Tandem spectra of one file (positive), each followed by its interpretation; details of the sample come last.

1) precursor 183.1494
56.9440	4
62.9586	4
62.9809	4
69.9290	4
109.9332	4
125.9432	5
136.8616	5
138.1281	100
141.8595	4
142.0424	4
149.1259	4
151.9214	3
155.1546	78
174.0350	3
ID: Likely formula C10H18N2O ([M+H]+, ion C10H19N2O+). This scan alone may not settle the call. Retention 6.1 min.
Peaks:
155.1546 C9H19N2+ loss of CO
138.1281 C9H16N+ loss of CH3NO

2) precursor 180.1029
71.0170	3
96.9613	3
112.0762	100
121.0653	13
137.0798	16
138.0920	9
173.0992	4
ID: Formula candidates: C10H14NO2+, score 0.75. If right, neutral C10H13NO2, [M+H]+. If C10H14NO2+: main product ions: 138.0920 C8H12NO+, 121.0653 C8H9O+, 112.0762 C6H10NO+. Retention 6.6 min.

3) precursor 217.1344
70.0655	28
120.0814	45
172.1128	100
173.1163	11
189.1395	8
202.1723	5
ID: Ion formula probably C13H17N2O+. May be an in-source fragment. Retention 7.5 min.
Peaks:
189.1395 C12H17N2+ loss of CO
172.1128 C12H14N+ loss of CH3NO
120.0814 C8H10N+ loss of C5H7NO
70.0655 C4H8N+

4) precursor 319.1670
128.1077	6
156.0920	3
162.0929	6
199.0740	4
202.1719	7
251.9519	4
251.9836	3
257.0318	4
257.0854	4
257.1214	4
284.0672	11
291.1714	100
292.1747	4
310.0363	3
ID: Losses from the precursor: CO to 291.1714. Small ions: 128.1077 C7H14NO+. Retention 9.8 min.

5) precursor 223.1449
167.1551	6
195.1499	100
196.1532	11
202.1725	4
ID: Formula candidates: C12H19N2O2+, score 0.50. If C12H19N2O2+: assigned ions: 195.1499 C11H19N2O+, 167.1551 C10H19N2+. Losses from the precursor: CO to 195.1499. Retention 9.9 min.

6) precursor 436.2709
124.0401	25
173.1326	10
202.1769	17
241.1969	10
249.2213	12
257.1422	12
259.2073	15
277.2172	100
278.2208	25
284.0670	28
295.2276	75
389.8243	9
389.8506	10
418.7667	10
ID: Ion formula probably C24H38NO6+. Retention 12.6 min.
Peaks:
295.2276 C18H31O3+
277.2172 C18H29O2+
257.1422 C16H19NO2+•
249.2213 C17H29O+
173.1326 C13H17+
124.0401 C6H6NO2+

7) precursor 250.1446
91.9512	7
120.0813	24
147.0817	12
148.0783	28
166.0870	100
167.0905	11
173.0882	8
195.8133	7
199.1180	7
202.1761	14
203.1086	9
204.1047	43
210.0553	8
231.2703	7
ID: Composition C14H20NO3+; not identified further. Class: Carboxylic acids and derivatives. This scan alone may not settle the call. Retention 12.7 min.
Peaks:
166.0870 C9H12NO2+ loss of C5H8O
147.0817 C10H11O+
120.0813 C8H10N+

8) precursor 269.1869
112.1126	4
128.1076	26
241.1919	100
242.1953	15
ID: Ion formula probably C14H25N2O3+. Retention 13.6 min.
Peaks:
241.1919 C13H25N2O2+ loss of CO
128.1076 C7H14NO+

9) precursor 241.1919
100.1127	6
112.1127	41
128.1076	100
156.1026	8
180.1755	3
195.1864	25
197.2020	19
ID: Formula candidates: C13H25N2O2+, score 0.86. If right, neutral C13H24N2O2, [M+H]+. If C13H25N2O2+: main product ions: 197.2020 C12H25N2+, 195.1864 C12H23N2+, 156.1026 C8H14NO2+, 128.1076 C7H14NO+, 112.1127 C7H14N+, 100.1127 C6H14N+. Losses from the precursor: CO2 to 197.2020, CH2O2 to 195.1864. Retention 13.7 min.

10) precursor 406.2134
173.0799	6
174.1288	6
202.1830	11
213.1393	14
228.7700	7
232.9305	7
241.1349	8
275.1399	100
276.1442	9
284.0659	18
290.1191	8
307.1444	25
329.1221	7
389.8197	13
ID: Formula candidates: C24H28N3O3+, score 0.16. Small ions: 174.1288 C12H16N+. Retention 14.6 min.

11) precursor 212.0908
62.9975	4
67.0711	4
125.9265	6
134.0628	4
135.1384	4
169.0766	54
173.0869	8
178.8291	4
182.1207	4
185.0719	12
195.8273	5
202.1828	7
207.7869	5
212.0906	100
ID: Likely formula C13H10N2O ([M+H]+, ion C13H11N2O+). What was isolated is the M+1 isotope of that ion. Retention 15.0 min.

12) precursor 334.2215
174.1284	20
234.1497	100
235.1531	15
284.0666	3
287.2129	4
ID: Likely formula C19H28N2O3 ([M+H]+, ion C19H29N2O3+). Class: Carboxylic acids and derivatives. What was isolated is the M+1 isotope of that ion. Retention 16.3 min.

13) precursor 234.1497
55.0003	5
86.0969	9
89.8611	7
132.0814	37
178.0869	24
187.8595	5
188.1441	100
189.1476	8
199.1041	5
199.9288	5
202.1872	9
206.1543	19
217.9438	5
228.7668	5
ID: Ion formula probably C14H20NO2+. May be an in-source fragment. Retention 16.4 min.
Peaks:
206.1543 C13H20NO+ loss of CO
188.1441 C13H18N+ loss of CH2O2
178.0869 C10H12NO2+ loss of C4H8
132.0814 C9H10N+
86.0969 C5H12N+

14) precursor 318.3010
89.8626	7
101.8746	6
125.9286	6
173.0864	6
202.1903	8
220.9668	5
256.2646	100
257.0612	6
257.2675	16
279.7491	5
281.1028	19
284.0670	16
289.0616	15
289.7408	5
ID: Likely formula C18H39NO3 ([M+H]+, ion C18H40NO3+). Retention 16.8 min.
Peaks:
256.2646 C16H34NO+ loss of C2H6O2

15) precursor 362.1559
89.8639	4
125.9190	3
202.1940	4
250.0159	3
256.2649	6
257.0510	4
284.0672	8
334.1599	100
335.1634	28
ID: Formula candidates: C23H21FNO2+, score 0.11. Losses from the precursor: CO to 334.1599. Retention 16.8 min.

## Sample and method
Species named by the depositors: Actinobacteria
Study design: Actinobacteria isolated from ancient polar environments were cultured and their extracts profiled by LC-MS to assess specialized metabolite potential. Each isolate has two runs, and the study compares metabolite profiles across isolates and taxa.
Dataset: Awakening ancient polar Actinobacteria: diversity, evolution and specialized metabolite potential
